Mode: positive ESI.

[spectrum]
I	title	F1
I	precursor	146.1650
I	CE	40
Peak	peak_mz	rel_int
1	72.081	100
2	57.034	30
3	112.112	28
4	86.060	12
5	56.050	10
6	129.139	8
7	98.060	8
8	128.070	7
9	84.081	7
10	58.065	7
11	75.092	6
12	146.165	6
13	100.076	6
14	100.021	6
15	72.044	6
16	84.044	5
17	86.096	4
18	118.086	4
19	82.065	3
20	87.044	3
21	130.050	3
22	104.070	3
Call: Ion C7H20N3+, likely [M+H]+ of C7H19N3; structure open. Class: Organonitrogen compounds. A better scan would help confirm this. Confidence 0.88. The spectrum may be mixed. Eluted at 410 s.
Candidates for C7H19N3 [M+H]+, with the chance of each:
- spermidine, NCCCCNCCCN, p=0.35
- none of these, p=0.65
Annotated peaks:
- 56.050 C3H6N+ (loss of C4H14N2)
- 58.065 C3H8N+ (loss of C4H12N2)
- 72.081 C4H10N+ (loss of C3H10N2)
- 75.092 C3H11N2+ (loss of C4H9N)
- 86.096 C5H12N+ (loss of C2H8N2)
- 129.139 C7H17N2+ (loss of NH3)
- 146.165 C7H20N3+ precursor

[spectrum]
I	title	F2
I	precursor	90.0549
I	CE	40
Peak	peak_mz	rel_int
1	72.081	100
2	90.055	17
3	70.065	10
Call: The ion is C3H8NO2+. Some main peaks are unassigned, so the spectrum may be mixed. Eluted at 398 s.

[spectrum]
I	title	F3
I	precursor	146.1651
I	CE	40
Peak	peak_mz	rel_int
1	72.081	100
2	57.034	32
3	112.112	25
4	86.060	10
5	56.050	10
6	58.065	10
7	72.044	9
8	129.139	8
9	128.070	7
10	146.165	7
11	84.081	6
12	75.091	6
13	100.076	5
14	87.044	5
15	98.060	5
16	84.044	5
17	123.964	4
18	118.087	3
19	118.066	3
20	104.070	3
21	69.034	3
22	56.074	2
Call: Ion C7H20N3+, likely [M+H]+ of C7H19N3; structure open. Class: Organonitrogen compounds. A better scan would help confirm this. Confidence 0.87. The spectrum may be mixed. Eluted at 398 s.
Candidates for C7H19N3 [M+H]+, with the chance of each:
- spermidine, NCCCCNCCCN, p=0.30
- none of these, p=0.70
Annotated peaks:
- 56.050 C3H6N+ (loss of C4H14N2)
- 58.065 C3H8N+ (loss of C4H12N2)
- 72.081 C4H10N+ (loss of C3H10N2)
- 75.091 C3H11N2+ (loss of C4H9N)
- 129.139 C7H17N2+ (loss of NH3)
- 146.165 C7H20N3+ precursor

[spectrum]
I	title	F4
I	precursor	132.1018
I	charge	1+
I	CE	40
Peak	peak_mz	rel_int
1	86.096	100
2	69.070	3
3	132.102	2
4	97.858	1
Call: Ion C6H14NO2+, likely [M+H]+ of C6H13NO2; structure open. Class: Carboxylic acids and derivatives. Confidence 0.78. Eluted at 419 s.
Candidates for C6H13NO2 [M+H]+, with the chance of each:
- Leucine, CC(C)CC(N)C(=O)O, p=0.36
- Isoleucine, CCC(C)C(N)C(=O)O, p=0.08
- 3-aminopentan-3-yl formate, CCC(N)(CC)OC=O, p=0.03
- none of these, p=0.53
Annotated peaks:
- 86.096 C5H12N+ (loss of CH2O2)
- 132.102 C6H14NO2+ precursor

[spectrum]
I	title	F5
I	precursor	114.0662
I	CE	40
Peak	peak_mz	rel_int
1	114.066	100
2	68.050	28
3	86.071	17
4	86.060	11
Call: The ion is C4H8N3O+. Eluted at 405 s.

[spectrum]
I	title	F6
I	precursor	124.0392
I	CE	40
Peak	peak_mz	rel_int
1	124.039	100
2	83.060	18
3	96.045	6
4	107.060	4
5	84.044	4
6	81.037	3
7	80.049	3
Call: The ion is C6H6NO2+. The spectrum may be mixed. Eluted at 407 s.

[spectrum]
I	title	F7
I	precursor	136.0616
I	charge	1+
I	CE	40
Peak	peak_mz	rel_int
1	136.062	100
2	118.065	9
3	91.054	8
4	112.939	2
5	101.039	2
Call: Ion formula probably C5H6N5+. Eluted at 412 s.

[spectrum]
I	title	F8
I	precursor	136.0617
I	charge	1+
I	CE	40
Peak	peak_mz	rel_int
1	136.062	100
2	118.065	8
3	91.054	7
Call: The ion is C5H6N5+. A better scan would help confirm this. Eluted at 400 s.

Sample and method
Source: Mus musculus
Acquired on: Thermo Q Exactive Orbitrap
Material: T cells
Extract: 80% methanol
This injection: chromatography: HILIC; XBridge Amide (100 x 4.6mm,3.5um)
